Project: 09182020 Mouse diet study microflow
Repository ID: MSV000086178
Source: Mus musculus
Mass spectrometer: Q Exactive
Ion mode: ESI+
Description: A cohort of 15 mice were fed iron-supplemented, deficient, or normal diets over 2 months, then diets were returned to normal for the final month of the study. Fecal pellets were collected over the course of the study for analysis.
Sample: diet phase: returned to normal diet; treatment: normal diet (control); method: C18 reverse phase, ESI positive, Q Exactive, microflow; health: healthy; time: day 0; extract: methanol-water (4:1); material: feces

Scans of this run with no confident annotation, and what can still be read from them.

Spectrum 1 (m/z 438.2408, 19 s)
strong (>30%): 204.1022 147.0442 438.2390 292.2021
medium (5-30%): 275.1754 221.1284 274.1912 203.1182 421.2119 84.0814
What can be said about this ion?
[M+H]+ of C25H31N3O4; best candidate, uncertain: Dicoumaroyl Spermidine, O=C(C=Cc1ccc(O)cc1)NCCCCNCCCNC(=O)C=Cc1ccc(O)cc1. Confidence 0.51.
Assigned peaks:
84.0814 = C5H10N+
147.0442 = C9H7O2+
203.1182 = C12H15N2O+
204.1022 = C12H14NO2+
221.1284 = C12H17N2O2+
274.1912 = C16H24N3O+ (loss of C9H8O3)
275.1754 = C16H23N2O2+ (loss of C9H9NO2)
292.2021 = C16H26N3O2+ (loss of C9H6O2)
421.2119 = C25H29N2O4+ (loss of NH3)
438.2390 = C25H32N3O4+ precursor
Chance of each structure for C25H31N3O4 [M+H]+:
Dicoumaroyl Spermidine, O=C(C=Cc1ccc(O)cc1)NCCCCNCCCNC(=O)C=Cc1ccc(O)cc1: 0.51
O=C1CC(c2ccc(O)cc2)NCCCN(C(=O)C=Cc2ccc(O)cc2)CCCCN1: 0.09
O=C1CC(c2ccc(O)cc2)NCCCCN(C(=O)C=Cc2ccc(O)cc2)CCCN1 (in silico): 0.03
other: 0.37

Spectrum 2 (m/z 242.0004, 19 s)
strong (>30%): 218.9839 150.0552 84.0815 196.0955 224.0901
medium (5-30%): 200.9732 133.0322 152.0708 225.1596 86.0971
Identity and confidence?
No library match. No formula scored well.

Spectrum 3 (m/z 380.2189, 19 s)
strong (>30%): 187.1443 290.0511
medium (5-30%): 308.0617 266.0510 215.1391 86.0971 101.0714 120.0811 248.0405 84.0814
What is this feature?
Tentative composition C19H30N3O5+. A better scan would help confirm this. Confidence 0.72.
Assigned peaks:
84.0814 = C5H10N+
86.0971 = C5H12N+
101.0714 = C4H9N2O+
120.0811 = C8H10N+
187.1443 = C9H19N2O2+ (loss of C10H11NO3)
215.1391 = C10H19N2O3+ (loss of C9H11NO2)
Chance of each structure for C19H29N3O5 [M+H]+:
Thr-Ile-Phe, CCC(C)C(NC(=O)C(N)C(C)O)C(=O)NC(Cc1ccccc1)C(=O)O: 0.28
Thr-Leu-Phe, CC(C)CC(NC(=O)C(N)C(C)O)C(=O)NC(Cc1ccccc1)C(=O)O: 0.04
other: 0.68

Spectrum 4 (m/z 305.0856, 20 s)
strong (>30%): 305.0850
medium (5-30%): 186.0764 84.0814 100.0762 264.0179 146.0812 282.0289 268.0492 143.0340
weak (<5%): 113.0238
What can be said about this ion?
Tentative composition C11H14N4NaO5+. This spectrum alone may not be enough to confirm it. Confidence 0.67.
Assigned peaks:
84.0814 = C5H10N+
100.0762 = C5H10NO+
113.0238 = C5H5O3+ (loss of C6H9N4NaO2)
146.0812 = C6H12NO3+ (loss of C5H2N3NaO2)
186.0764 = C8H12NO4+ (loss of C3H2N3NaO)
305.0850 = C11H14N4NaO5+ precursor

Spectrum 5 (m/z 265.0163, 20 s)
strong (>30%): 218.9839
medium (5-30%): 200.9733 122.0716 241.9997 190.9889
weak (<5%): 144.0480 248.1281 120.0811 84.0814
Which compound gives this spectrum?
Likely metal adduct ion. Confidence 0.66.

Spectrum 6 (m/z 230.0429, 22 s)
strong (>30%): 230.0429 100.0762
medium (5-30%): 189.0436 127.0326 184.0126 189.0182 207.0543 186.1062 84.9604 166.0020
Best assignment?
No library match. No formula scored well.

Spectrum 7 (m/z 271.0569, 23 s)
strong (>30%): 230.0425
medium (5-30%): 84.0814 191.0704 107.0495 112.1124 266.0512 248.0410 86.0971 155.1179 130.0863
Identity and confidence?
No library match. No formula scored well. By mass alone: 107.0495 C7H7O+.

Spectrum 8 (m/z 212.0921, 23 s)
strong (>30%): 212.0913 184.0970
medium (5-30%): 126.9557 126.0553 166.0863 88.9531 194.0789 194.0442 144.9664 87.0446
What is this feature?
Tentative composition C10H14NO4+. Confidence 0.54.
Assigned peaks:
87.0446 = C4H7O2+ (loss of C6H7NO2)
126.0553 = C6H8NO2+ (loss of C4H6O2)
166.0863 = C9H12NO2+ (loss of CH2O2)
184.0970 = C9H14NO3+ (loss of CO)
212.0913 = C10H14NO4+ precursor

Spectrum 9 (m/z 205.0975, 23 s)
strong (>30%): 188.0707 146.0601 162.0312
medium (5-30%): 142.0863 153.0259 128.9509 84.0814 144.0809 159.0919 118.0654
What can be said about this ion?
Ion C11H13N2O2+, likely [M+H]+ of C11H12N2O2; structure open. Confidence 0.73.
Assigned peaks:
84.0814 = C5H10N+ (loss of C6H3NO2)
118.0654 = C8H8N+ (loss of C3H5NO2)
144.0809 = C10H10N+ (loss of CH3NO2)
146.0601 = C9H8NO+ (loss of C2H5NO)
159.0919 = C10H11N2+ (loss of CH2O2)
188.0707 = C11H10NO2+ (loss of NH3)
Chance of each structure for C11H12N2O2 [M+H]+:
Tryptophan, NC(Cc1c[nH]c2ccccc12)C(=O)O: 0.28
2-(1H-indol-3-ylmethylamino)acetic acid, O=C(O)CNCc1c[nH]c2ccccc12: 0.09
other: 0.63

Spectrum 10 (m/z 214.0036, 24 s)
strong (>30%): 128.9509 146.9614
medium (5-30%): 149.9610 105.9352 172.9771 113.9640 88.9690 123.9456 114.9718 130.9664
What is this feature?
Likely inorganic or metal-containing ion. Confidence 0.80.

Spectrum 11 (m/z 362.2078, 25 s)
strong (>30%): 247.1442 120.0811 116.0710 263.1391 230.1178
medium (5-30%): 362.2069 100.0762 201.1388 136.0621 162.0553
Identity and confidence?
[M+H]+ of C19H27N3O4; a weak lead is Val-Phe-Pro, CC(C)C(N)C(=O)NC(Cc1ccccc1)C(=O)N1CCCC1C(=O)O or something close to it. Likely class: Carboxylic acids and derivatives. Confidence 0.52.
Assigned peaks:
100.0762 = C5H10NO+
116.0710 = C5H10NO2+
120.0811 = C8H10N+
162.0553 = C9H8NO2+
201.1388 = C13H17N2+ (loss of C6H11NO4)
230.1178 = C14H16NO2+ (loss of C5H12N2O2)
247.1442 = C14H19N2O2+ (loss of C5H9NO2)
263.1391 = C14H19N2O3+ (loss of C5H9NO)
362.2069 = C19H28N3O4+ precursor

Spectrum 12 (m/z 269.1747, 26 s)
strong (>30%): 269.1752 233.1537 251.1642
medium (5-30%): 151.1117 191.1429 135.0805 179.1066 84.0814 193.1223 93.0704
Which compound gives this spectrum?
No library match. No formula scored well. Neutral losses: H2O to 251.1642, 2 H2O to 233.1537. By mass alone: 151.1117 C10H15O+, 135.0805 C9H11O+, 93.0704 C7H9+, 84.0814 C5H10N+.

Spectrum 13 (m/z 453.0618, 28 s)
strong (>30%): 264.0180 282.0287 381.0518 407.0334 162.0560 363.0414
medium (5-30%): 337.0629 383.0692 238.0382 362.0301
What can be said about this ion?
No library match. No formula scored well.

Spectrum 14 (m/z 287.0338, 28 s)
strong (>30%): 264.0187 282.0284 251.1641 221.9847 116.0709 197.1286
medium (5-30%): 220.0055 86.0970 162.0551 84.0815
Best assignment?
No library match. No formula scored well. By mass alone: 86.0970 C5H12N+, 84.0815 C5H10N+.

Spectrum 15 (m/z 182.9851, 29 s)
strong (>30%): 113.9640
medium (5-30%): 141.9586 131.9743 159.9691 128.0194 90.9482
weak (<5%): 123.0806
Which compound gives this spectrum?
Likely inorganic or metal-containing ion. Confidence 0.80.

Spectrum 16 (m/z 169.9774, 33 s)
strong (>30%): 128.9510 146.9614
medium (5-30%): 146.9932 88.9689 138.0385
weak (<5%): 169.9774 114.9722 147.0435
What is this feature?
Likely inorganic or metal-containing ion. Confidence 0.80.

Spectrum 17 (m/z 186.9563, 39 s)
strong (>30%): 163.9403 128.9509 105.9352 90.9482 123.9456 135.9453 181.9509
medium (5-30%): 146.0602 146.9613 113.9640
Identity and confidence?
Likely inorganic or metal-containing ion. Confidence 0.80.

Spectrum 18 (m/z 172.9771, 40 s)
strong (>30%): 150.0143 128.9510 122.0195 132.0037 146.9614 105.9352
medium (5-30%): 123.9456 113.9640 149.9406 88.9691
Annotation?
Likely inorganic or metal-containing ion. Confidence 0.80.

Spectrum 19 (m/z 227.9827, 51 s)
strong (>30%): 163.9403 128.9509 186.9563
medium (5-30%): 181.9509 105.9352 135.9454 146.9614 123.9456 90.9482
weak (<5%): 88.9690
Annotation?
Likely inorganic or metal-containing ion. Confidence 0.80.

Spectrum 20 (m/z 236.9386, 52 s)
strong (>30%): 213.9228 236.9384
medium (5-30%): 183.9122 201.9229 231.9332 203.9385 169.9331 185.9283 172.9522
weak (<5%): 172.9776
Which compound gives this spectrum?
Likely inorganic or metal-containing ion. Confidence 0.80.

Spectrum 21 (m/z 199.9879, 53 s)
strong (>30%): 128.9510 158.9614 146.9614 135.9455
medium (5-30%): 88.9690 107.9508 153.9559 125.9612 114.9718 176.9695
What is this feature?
Likely inorganic or metal-containing ion. Confidence 0.80.

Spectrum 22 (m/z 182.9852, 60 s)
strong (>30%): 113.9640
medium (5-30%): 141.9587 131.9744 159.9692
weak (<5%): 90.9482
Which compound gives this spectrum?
Likely inorganic or metal-containing ion. Confidence 0.80.

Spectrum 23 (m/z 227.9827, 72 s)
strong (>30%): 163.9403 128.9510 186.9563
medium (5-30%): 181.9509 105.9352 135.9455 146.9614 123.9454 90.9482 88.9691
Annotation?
Likely inorganic or metal-containing ion. Confidence 0.80.

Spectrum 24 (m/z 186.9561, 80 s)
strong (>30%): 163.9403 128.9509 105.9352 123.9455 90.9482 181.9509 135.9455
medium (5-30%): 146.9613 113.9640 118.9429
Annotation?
Likely inorganic or metal-containing ion. Confidence 0.80.

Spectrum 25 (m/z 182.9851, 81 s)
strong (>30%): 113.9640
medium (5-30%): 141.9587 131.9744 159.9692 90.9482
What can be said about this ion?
Likely inorganic or metal-containing ion. Confidence 0.80.

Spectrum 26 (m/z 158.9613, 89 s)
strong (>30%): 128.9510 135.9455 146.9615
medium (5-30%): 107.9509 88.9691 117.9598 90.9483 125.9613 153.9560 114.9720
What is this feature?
Likely inorganic or metal-containing ion. Confidence 0.80.

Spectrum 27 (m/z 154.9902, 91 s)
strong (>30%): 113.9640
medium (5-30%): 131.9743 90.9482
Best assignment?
Likely inorganic or metal-containing ion. Confidence 0.80.

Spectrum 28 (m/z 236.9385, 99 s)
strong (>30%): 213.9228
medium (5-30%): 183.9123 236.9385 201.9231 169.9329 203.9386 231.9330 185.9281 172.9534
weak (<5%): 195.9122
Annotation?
Likely inorganic or metal-containing ion. Confidence 0.80.

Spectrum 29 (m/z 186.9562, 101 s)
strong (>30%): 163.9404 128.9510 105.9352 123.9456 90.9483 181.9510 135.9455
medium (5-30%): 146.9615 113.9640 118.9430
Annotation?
Likely inorganic or metal-containing ion. Confidence 0.80.

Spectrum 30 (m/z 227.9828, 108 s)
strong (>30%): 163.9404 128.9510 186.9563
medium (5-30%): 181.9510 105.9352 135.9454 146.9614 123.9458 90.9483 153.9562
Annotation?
Likely inorganic or metal-containing ion. Confidence 0.80.

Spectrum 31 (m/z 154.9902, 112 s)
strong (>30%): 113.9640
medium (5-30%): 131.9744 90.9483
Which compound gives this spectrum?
Likely inorganic or metal-containing ion. Confidence 0.80.

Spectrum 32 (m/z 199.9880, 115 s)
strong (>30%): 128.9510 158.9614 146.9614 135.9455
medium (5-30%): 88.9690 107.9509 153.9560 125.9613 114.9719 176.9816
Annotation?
Likely inorganic or metal-containing ion. Confidence 0.80.

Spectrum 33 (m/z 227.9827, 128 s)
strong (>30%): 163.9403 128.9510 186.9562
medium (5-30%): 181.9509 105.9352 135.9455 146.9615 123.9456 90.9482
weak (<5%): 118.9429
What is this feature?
Likely inorganic or metal-containing ion. Confidence 0.80.

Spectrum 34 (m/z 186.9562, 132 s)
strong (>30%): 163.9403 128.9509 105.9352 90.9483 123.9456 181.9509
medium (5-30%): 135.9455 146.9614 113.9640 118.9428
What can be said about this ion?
Likely inorganic or metal-containing ion. Confidence 0.80.
